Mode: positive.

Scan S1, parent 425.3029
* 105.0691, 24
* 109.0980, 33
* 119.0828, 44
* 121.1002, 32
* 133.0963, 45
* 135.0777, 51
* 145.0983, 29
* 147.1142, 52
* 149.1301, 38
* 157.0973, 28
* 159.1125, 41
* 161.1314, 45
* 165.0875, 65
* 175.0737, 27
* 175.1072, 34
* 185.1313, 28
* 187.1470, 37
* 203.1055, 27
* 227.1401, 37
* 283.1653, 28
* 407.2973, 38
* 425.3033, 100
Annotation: Fragments with one fitting formula: 157.0973 C7H13N2O2+, 133.0963 C5H13N2O2+, 105.0691 C8H9+. No confident formula. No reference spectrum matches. It comes off at 7.6 min.

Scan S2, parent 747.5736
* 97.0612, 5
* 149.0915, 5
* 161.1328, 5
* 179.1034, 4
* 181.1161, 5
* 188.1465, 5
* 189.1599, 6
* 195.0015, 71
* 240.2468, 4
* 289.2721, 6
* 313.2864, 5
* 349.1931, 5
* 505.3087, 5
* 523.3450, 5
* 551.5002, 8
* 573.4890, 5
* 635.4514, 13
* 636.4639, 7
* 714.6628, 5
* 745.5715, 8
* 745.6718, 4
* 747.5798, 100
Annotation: Fragments with one fitting formula: 161.1328 C12H17+, 149.0915 C5H13N2O3+. No confident formula. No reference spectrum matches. It comes off at 11.1 min.

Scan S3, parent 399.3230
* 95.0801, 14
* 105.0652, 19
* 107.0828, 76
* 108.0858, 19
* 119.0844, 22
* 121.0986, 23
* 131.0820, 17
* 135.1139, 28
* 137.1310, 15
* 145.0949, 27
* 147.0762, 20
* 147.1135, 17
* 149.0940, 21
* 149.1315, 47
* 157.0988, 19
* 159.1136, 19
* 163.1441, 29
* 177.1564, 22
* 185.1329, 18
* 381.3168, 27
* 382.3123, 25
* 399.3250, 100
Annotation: Fragments with one fitting formula: 163.1441 C7H19N2O2+, 149.1315 C11H17+, 147.0762 C5H11N2O3+, 105.0652 C3H9N2O2+. No confident formula. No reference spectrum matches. It comes off at 6.4 min.

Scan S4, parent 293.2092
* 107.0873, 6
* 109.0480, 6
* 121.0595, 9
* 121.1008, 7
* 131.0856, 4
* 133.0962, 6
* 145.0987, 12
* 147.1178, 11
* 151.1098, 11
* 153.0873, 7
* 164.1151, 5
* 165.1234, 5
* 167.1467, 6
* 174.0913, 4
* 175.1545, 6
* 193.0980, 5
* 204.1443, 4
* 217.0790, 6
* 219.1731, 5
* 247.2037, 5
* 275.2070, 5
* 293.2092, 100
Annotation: Tentative composition C18H29O3+. A better scan would help confirm this. It comes off at 6.7 min.

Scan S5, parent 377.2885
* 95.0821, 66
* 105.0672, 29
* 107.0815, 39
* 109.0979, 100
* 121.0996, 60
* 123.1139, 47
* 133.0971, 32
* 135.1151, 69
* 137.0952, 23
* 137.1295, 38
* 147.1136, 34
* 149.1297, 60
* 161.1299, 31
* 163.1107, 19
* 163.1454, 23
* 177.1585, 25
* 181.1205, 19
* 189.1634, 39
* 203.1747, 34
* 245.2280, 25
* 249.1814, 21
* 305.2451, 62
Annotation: Tentative composition C20H41O6+. This ion alone may not settle the call. Some main peaks are unassigned, so the spectrum may be mixed. It comes off at 4.0 min.

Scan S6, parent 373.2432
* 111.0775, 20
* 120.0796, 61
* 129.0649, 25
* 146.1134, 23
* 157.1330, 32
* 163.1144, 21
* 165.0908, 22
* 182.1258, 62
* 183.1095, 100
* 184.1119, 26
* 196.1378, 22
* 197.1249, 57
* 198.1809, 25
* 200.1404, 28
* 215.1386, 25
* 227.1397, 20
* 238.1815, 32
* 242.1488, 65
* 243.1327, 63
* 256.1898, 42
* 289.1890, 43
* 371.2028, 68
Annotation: Fragments with one fitting formula: 129.0649 C5H9N2O2+. No confident formula. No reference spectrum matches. It comes off at 3.0 min.

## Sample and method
Source: Atta texana
MS platform: maXis
Extract: dichloromethane-methanol (2:1)
Method: C18 reversed phase LC, maXis Q-TOF, ESI positive
Setting: fungus garden layer A
Material: fungus garden
Study: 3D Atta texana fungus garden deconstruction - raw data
